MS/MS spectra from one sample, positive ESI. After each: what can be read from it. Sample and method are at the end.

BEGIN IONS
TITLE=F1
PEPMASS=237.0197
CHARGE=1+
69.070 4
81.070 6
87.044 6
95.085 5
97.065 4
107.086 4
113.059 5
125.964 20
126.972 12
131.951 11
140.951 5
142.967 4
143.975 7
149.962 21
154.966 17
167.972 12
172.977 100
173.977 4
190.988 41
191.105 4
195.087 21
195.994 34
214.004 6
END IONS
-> Reads as inorganic or metal-containing ion. RT 468 s.

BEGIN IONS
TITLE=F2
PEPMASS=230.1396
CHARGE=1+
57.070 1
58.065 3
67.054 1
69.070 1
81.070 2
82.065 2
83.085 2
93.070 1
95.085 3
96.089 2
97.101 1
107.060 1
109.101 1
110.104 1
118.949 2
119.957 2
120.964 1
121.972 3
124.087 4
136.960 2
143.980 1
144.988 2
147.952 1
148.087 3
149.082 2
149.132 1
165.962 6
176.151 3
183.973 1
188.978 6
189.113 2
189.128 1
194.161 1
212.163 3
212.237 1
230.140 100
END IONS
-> Ion formula probably C12H16N5+. This ion alone may not settle the call. RT 469 s.

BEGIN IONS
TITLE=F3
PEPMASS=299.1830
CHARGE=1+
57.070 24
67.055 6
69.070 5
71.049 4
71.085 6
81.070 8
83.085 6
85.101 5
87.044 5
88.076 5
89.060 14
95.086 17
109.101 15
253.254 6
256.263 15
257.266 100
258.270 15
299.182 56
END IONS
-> Ion formula probably C14H28NaO5+. A better scan would help confirm this. RT 469 s.

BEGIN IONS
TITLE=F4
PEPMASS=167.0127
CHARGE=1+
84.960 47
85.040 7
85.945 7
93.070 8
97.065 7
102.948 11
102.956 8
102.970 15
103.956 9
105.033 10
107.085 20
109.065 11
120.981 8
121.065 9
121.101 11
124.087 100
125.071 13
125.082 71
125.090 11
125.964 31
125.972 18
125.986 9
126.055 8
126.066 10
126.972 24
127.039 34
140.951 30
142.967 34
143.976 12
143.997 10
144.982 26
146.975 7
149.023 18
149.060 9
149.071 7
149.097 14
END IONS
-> Reads as inorganic or metal-containing ion. A better scan would help confirm this. RT 472 s.

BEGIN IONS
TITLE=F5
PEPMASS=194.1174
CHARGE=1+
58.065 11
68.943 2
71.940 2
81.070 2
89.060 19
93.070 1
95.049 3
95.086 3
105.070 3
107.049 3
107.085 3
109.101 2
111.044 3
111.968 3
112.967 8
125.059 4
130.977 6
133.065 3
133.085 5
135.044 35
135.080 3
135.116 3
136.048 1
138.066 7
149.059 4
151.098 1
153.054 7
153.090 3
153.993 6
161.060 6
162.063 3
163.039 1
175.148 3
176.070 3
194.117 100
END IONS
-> Ion C11H16NO2+, likely [M+H]+ of C11H15NO2; structure open. RT 472 s.
Peak assignments: 58.065 C3H8N+ loss of C8H8O2; 81.070 C6H9+ loss of C5H7NO2; 93.070 C7H9+ loss of C4H7NO2; 95.049 C6H7O+ loss of C5H9NO; 95.086 C7H11+ loss of C4H5NO2; 105.070 C8H9+ loss of C3H7NO2; 107.049 C7H7O+ loss of C4H9NO; 107.085 C8H11+ loss of C3H5NO2; 109.101 C8H13+ loss of C3H3NO2; 111.044 C6H7O2+ loss of C5H9N; 125.059 C7H9O2+ loss of C4H7N; 133.065 C9H9O+ loss of C2H7NO; 135.044 C8H7O2+ loss of C3H9N; 135.080 C9H11O+ loss of C2H5NO; 135.116 C10H15+ loss of CHNO2; 149.059 C9H9O2+ loss of C2H7N; 153.090 C9H13O2+ loss of C2H3N; 194.117 precursor

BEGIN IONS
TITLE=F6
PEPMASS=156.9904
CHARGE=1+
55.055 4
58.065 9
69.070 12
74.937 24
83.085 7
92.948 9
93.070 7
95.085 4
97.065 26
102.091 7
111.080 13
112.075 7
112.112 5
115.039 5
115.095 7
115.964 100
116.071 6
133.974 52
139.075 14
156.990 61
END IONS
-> Reads as inorganic or metal-containing ion. A better scan would help confirm this. RT 477 s.

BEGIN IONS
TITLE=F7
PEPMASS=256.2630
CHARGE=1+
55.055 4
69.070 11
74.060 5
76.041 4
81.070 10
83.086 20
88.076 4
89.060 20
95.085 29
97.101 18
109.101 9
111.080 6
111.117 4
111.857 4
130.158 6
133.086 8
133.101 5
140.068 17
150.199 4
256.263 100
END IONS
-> Ion formula probably C16H34NO+. RT 479 s.
Peak assignments: 55.055 C4H7+; 69.070 C5H9+ loss of C11H25NO; 74.060 C3H8NO+ loss of C13H26; 81.070 C6H9+ loss of C10H25NO; 83.086 C6H11+ loss of C10H23NO; 88.076 C4H10NO+ loss of C12H24; 95.085 C7H11+ loss of C9H23NO; 97.101 C7H13+ loss of C9H21NO; 109.101 C8H13+ loss of C8H21NO; 111.080 C7H11O+ loss of C9H23N; 111.117 C8H15+ loss of C8H19NO; 130.158 C8H20N+ loss of C8H14O; 256.263 precursor

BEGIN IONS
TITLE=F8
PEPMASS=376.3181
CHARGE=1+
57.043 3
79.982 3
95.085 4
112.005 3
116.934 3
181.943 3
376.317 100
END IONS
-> Composition C22H43NNaO2+; not identified further. This ion alone may not settle the call. RT 480 s.

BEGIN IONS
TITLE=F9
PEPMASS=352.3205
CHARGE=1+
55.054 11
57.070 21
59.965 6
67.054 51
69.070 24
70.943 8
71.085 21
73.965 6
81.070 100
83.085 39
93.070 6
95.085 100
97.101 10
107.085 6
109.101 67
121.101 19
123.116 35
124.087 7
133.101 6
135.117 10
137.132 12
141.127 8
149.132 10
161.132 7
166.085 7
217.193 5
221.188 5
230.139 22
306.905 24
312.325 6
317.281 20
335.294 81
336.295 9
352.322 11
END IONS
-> A weak lead: FA 22:3, C22H38O2, [M+NH4]+. RT 480 s.
Peak assignments: 55.054 C4H7+; 57.070 C4H9+; 67.054 C5H7+; 69.070 C5H9+; 71.085 C5H11+; 81.070 C6H9+; 83.085 C6H11+; 93.070 C7H9+; 95.085 C7H11+; 97.101 C7H13+; 107.085 C8H11+; 109.101 C8H13+; 121.101 C9H13+; 123.116 C9H15+; 133.101 C10H13+; 135.117 C10H15+; 137.132 C10H17+; 141.127 C9H17O+; 149.132 C11H17+; 161.132 C12H17+ loss of C10H25NO2; 335.294 C22H39O2+ loss of NH3; 352.322 precursor

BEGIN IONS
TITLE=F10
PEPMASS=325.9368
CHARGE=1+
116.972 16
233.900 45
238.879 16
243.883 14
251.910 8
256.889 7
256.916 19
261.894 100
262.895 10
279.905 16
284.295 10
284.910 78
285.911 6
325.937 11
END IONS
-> Reads as inorganic or metal-containing ion. RT 481 s.

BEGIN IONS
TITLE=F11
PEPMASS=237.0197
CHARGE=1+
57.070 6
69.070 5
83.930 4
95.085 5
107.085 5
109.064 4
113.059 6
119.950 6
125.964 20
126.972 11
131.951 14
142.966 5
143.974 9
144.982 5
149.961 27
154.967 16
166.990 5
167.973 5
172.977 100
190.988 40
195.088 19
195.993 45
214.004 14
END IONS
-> Reads as inorganic or metal-containing ion. RT 481 s.

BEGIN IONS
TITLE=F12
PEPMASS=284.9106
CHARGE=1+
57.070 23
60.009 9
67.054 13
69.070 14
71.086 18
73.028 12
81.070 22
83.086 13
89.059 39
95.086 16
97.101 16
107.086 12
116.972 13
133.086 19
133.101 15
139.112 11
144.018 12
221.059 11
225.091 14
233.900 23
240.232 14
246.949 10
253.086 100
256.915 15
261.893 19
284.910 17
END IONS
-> Reads as inorganic or metal-containing ion. A better scan would help confirm this. RT 483 s.

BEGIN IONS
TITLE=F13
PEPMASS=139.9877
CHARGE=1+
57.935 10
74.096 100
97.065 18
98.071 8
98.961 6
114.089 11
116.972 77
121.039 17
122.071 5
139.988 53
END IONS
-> Reads as inorganic or metal-containing ion. A better scan would help confirm this. RT 484 s.

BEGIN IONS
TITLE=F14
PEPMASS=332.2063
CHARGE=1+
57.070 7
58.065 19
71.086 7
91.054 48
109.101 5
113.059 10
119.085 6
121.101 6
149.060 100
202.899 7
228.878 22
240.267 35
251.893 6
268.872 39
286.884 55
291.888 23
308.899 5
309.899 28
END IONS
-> Ion formula probably C16H30NO6+. The call may need more than this one scan. RT 488 s.

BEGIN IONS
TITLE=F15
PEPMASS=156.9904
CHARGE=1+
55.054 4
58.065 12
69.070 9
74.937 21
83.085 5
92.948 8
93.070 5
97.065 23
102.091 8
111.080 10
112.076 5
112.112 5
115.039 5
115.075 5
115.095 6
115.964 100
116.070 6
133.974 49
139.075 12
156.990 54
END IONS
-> No confident formula. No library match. RT 489 s.

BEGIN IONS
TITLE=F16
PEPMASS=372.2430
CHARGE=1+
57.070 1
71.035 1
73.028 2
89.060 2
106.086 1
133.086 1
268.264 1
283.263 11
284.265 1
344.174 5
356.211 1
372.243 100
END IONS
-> Ion formula probably C25H30N3+. RT 489 s.

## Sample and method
Mass spectrometer: Q Exactive
Method: C18 positive ESI Q Exactive Plus
Run type: blank
Dataset: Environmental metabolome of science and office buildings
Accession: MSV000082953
